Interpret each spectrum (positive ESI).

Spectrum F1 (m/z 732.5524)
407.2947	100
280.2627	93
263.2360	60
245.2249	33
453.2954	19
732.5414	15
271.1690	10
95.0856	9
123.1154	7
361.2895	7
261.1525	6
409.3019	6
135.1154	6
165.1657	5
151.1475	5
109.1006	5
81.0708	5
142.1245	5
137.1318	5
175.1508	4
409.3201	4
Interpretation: Best ion formula, uncertain: C40H79NO8P+. A better scan would help confirm this. (p = 0.70). RT = 8.5 min.
Peak assignments: 453.2954 C22H46O7P+; 407.2947 C21H44O5P+; 280.2627 C18H34NO+; 263.2360 C18H31O+; 245.2249 C18H29+; 151.1475 C11H19+; 137.1318 C10H17+; 135.1154 C10H15+; 123.1154 C9H15+; 109.1006 C8H13+; 95.0856 C7H11+; 81.0708 C6H9+

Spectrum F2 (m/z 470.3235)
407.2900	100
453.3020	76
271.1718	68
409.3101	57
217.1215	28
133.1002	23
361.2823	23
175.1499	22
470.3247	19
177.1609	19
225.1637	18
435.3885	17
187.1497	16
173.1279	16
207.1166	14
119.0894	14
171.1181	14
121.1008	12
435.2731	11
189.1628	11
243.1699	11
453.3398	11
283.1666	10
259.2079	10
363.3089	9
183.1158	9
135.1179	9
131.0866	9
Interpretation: Best ion formula, uncertain: C29H44NO4+. Another ion of the same compound would help confirm this. (p = 0.59). RT = 8.5 min.
Peak assignments: 470.3247 C29H44NO4+ (precursor); 453.3020 C29H41O4+ loss of NH3; 409.3101 C28H41O2+ loss of CH3NO2; 271.1718 C18H23O2+; 259.2079 C18H27O+; 225.1637 C17H21+; 217.1215 C14H17O2+; 207.1166 C16H15+; 189.1628 C14H21+; 187.1497 C14H19+; 183.1158 C14H15+; 171.1181 C13H15+; 135.1179 C10H15+; 133.1002 C10H13+; 131.0866 C10H11+; 121.1008 C9H13+

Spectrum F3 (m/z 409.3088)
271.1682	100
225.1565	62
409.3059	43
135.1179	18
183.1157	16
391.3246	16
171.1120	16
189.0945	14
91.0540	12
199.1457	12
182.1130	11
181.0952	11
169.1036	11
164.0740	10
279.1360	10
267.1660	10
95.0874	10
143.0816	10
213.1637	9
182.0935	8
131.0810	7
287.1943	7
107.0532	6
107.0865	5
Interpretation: Composition C28H41O2+; not identified further. Another ion of the same compound would help confirm this. RT = 8.6 min

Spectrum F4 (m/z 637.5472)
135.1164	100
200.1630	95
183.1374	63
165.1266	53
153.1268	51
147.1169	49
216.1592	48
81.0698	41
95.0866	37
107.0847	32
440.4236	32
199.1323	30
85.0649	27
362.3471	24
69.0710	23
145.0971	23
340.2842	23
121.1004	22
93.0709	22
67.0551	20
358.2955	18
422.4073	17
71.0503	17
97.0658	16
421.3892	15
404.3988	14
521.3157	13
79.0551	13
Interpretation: By mass alone: 147.1169 C11H15+, 97.0658 C6H9O+, 95.0866 C7H11+, 93.0709 C7H9+, 79.0551 C6H7+, 71.0503 C4H7O+, 69.0710 C5H9+, 67.0551 C5H7+. RT = 8.5 min

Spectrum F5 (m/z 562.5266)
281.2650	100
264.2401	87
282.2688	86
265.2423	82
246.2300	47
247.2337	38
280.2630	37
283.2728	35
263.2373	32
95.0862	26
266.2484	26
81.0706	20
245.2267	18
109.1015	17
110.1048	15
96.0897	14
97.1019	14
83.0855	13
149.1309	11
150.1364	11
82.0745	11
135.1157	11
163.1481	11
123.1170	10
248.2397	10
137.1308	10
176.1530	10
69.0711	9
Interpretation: By mass alone: 163.1481 C12H19+, 123.1170 C9H15+, 109.1015 C8H13+, 97.1019 C7H13+, 95.0862 C7H11+, 83.0855 C6H11+, 81.0706 C6H9+, 69.0711 C5H9+. RT = 8.4 min

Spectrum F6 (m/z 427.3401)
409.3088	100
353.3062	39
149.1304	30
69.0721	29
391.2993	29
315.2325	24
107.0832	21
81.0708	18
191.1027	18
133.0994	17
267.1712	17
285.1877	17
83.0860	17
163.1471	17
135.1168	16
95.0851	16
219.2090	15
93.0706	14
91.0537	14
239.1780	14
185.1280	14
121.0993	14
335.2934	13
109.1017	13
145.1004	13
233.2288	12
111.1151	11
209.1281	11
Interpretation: By mass alone: 109.1017 C8H13+, 93.0706 C7H9+, 83.0860 C6H11+, 81.0708 C6H9+. RT = 8.5 min

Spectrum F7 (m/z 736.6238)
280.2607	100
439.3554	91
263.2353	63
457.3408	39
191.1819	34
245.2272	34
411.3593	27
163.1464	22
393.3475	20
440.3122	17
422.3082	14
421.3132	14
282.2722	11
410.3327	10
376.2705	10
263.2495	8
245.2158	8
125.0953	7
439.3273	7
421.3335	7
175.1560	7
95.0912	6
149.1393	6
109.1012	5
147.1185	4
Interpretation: By mass alone: 149.1393 C5H17N4O+, 109.1012 C8H13+. RT = 8.4 min

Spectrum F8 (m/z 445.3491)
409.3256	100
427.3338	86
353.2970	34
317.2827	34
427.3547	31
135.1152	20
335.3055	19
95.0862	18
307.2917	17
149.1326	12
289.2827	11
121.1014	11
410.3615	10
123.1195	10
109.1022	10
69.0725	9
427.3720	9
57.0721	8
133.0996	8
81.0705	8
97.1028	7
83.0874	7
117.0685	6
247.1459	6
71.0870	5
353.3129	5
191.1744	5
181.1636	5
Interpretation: Composition C25H49O6+; not identified further. A better scan would help confirm this. RT = 8.5 min

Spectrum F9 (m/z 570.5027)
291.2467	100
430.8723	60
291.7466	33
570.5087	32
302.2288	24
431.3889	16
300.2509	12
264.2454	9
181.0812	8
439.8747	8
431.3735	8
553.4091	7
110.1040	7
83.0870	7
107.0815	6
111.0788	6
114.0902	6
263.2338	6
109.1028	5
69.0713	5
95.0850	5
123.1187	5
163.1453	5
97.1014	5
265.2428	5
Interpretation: By mass alone: 83.0870 C6H11+, 69.0713 C5H9+. RT = 8.4 min

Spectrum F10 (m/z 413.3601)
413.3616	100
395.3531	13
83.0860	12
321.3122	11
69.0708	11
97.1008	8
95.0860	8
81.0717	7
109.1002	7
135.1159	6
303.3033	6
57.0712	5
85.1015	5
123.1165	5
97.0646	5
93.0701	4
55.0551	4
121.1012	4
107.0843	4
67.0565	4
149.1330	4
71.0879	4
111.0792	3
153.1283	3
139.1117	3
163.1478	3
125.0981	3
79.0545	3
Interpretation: Composition C25H49O4+; not identified further. (p = 1.00). RT = 8.6 min.
Peak assignments: 413.3616 C25H49O4+ (precursor); 395.3531 C25H47O3+ loss of H2O; 303.3033 C22H39+; 163.1478 C12H19+; 153.1283 C10H17O+; 149.1330 C11H17+; 139.1117 C9H15O+; 135.1159 C10H15+; 123.1165 C9H15+; 121.1012 C9H13+; 111.0792 C7H11O+; 109.1002 C8H13+; 107.0843 C8H11+; 97.1008 C7H13+; 97.0646 C6H9O+; 95.0860 C7H11+; 93.0701 C7H9+; 85.1015 C6H13+; 83.0860 C6H11+; 79.0545 C6H7+; 69.0708 C5H9+; 57.0712 C4H9+; 55.0551 C4H7+

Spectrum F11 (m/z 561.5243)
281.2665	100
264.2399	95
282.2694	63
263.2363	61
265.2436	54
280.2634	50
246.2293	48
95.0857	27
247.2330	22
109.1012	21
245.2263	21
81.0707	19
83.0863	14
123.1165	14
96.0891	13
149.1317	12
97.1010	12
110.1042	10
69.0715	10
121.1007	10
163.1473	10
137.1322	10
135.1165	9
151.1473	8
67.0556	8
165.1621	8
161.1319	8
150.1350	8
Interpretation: Best ion formula, uncertain: C36H67N2O2+. What was isolated is the M+2 isotope of that ion. RT = 8.4 min

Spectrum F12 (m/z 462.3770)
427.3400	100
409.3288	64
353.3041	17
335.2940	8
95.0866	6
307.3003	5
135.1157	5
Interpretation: Probably MG 22:1;O2, C25H48O6, as [M+NH4]+. (p = 0.75). RT = 8.5 min.
Peak assignments: 427.3400 C25H47O5+ loss of H2O + NH3; 409.3288 C25H45O4+ loss of 2 H2O + NH3; 353.3041 C22H41O3+; 335.2940 C22H39O2+; 135.1157 C10H15+; 95.0866 C7H11+

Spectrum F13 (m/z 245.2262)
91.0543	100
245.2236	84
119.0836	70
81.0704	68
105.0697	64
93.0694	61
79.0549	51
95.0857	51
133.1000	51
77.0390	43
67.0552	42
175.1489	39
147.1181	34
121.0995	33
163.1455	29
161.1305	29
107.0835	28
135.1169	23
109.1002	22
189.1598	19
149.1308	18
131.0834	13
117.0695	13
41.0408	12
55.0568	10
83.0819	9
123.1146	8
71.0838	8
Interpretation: By mass alone: 135.1169 C10H15+, 95.0857 C7H11+, 91.0543 C7H7+, 81.0704 C6H9+, 79.0549 C6H7+, 77.0390 C6H5+, 67.0552 C5H7+. RT = 8.4 min

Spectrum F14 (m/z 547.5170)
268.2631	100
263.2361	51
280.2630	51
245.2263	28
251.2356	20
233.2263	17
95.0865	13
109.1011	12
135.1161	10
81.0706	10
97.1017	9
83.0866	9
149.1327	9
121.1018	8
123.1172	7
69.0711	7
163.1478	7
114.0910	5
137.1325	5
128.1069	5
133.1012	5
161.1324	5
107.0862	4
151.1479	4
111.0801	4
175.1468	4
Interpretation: Ranked ion formulas (unconfirmed): C35H67N2O2+, score 0.44. By mass alone: 149.1327 C11H17+, 137.1325 C10H17+, 123.1172 C9H15+, 121.1018 C9H13+, 97.1017 C7H13+, 95.0865 C7H11+, 83.0866 C6H11+, 81.0706 C6H9+, 69.0711 C5H9+. RT = 8.5 min

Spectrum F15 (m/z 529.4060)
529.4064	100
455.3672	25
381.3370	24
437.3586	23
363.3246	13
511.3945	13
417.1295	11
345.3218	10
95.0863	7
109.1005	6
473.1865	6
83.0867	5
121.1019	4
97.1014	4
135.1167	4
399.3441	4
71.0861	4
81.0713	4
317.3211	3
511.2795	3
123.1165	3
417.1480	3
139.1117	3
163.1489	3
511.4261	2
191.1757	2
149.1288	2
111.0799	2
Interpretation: C30H57O7+; most likely C30H56O7 as [M+H]+. No structure assigned. (p = 0.77). RT = 8.6 min.
Peak assignments: 529.4064 C30H57O7+ (precursor); 437.3586 C27H49O4+ loss of C3H8O3; 399.3441 C24H47O4+; 381.3370 C24H45O3+; 363.3246 C24H43O2+; 317.3211 C23H41+; 163.1489 C12H19+; 139.1117 C9H15O+; 135.1167 C10H15+; 123.1165 C9H15+; 121.1019 C9H13+; 111.0799 C7H11O+; 109.1005 C8H13+; 97.1014 C7H13+; 95.0863 C7H11+; 83.0867 C6H11+; 81.0713 C6H9+; 71.0861 C5H11+

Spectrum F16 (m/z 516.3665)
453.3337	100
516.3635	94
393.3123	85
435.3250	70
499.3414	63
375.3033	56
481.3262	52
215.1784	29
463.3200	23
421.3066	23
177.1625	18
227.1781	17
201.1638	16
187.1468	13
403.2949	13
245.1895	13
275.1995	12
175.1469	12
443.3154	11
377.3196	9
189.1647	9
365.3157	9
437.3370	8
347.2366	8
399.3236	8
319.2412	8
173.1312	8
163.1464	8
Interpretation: Best ion formula, uncertain: C31H50NO5+. A better scan would help confirm this. (p = 0.81). RT = 8.6 min.
Peak assignments: 516.3635 C31H50NO5+ (precursor); 499.3414 C31H47O5+ loss of NH3; 463.3200 C31H43O3+ loss of 2 H2O + NH3; 453.3337 C30H45O3+ loss of CH5NO2; 443.3154 C28H43O4+ loss of C3H7NO; 435.3250 C30H43O2+ loss of CH7NO3; 421.3066 C29H41O2+ loss of C2H9NO3; 399.3236 C27H43O2+; 393.3123 C28H41O+; 377.3196 C28H41+; 375.3033 C28H39+; 275.1995 C18H27O2+; 245.1895 C17H25O+; 227.1781 C17H23+; 215.1784 C16H23+; 201.1638 C15H21+; 189.1647 C14H21+; 187.1468 C14H19+; 177.1625 C13H21+; 175.1469 C13H19+; 173.1312 C13H17+

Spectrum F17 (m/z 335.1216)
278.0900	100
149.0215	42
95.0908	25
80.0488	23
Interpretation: Best ion formula, uncertain: C19H20NaO4+. Another ion of the same compound would help confirm this. (p = 0.64). RT = 8.6 min.
Peak assignments: 149.0215 C6H6NaO3+

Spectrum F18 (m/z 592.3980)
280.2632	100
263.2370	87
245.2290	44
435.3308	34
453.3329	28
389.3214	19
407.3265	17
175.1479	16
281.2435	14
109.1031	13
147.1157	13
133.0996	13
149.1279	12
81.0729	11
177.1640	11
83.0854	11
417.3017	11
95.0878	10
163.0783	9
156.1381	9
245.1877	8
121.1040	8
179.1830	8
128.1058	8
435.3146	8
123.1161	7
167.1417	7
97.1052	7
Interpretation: Mass differences fit C8H13NO5 to 389.3214. By mass alone: 83.0854 C6H11+. RT = 8.4 min

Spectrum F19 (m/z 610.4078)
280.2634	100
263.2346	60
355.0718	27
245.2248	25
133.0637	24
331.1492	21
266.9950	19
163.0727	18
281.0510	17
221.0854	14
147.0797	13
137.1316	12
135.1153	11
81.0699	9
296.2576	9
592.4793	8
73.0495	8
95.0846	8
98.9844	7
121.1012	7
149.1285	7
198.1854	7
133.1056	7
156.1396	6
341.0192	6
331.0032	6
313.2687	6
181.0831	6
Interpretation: By mass alone: 156.1396 C9H18NO+, 121.1012 C9H13+, 81.0699 C6H9+. RT = 8.4 min

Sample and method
Source given for the study: unidentified soil organisms
MS platform: TripleTOF 5600
Method: positive mode, TripleTOF 5600
Material: soil
Study: Nitrogen deposition soil samples
Keywords: untargeted soil metabolomics
